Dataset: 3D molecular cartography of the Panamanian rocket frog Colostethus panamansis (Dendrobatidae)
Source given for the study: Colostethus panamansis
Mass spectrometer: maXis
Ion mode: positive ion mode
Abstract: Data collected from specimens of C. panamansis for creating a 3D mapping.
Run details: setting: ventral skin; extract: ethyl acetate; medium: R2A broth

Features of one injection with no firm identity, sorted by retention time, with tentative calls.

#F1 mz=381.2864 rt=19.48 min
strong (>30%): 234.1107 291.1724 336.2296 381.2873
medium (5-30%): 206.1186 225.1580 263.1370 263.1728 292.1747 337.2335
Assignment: C20H37N4O3+; most likely C20H36N4O3 as [M+H]+. No structure assigned. This scan alone may not settle the call. Estimated probability 0.75.
Peak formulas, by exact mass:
- m/z 206.1186 C12H16NO2+
- m/z 225.1580 C12H21N2O2+
- m/z 263.1728 C15H23N2O2+
- m/z 336.2296 C18H30N3O3+ (C2H7N lost)
- m/z 381.2873 C20H37N4O3+ (precursor)

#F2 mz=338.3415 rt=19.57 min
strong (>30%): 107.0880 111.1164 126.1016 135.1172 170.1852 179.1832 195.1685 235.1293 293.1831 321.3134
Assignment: Best ion formula, uncertain: C22H44NO+. Much of the strong signal is not assigned to this ion.

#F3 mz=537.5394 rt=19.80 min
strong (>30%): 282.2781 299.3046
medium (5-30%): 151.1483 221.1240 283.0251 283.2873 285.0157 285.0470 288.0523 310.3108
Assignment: Best ion formula, uncertain: C34H69N2O2+. Estimated probability 0.58.
Peak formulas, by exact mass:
- m/z 151.1483 C11H19+
- m/z 282.2781 C18H36NO+
- m/z 299.3046 C18H39N2O+
- m/z 310.3108 C20H40NO+
Possible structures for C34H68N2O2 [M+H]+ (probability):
- N-[2-(hexadecanoylamino)ethyl]hexadecanamide, CCCCCCCCCCCCCCCC(=O)NCCNC(=O)CCCCCCCCCCCCCCC, p=0.38
- something else, p=0.62

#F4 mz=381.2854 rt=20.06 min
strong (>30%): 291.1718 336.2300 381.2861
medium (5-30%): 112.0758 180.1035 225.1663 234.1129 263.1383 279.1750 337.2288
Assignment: Best ion formula, uncertain: C20H37N4O3+. This scan alone may not settle the call.

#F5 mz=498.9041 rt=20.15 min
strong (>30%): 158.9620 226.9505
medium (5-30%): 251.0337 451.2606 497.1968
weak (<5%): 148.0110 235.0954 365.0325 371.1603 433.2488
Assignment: Likely inorganic or metal-containing ion. This scan alone may not settle the call. Estimated probability 0.71.

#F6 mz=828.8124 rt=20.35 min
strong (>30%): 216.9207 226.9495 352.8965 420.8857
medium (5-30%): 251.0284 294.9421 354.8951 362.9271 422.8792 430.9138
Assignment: Likely salt cluster ion: C11H11O22ClNa13+. Estimated probability 0.58.

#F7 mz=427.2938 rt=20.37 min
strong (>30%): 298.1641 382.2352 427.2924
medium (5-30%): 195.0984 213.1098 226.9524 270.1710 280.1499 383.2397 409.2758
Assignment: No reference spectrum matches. No confident formula. Mass differences fit C2H7N to 382.2352.
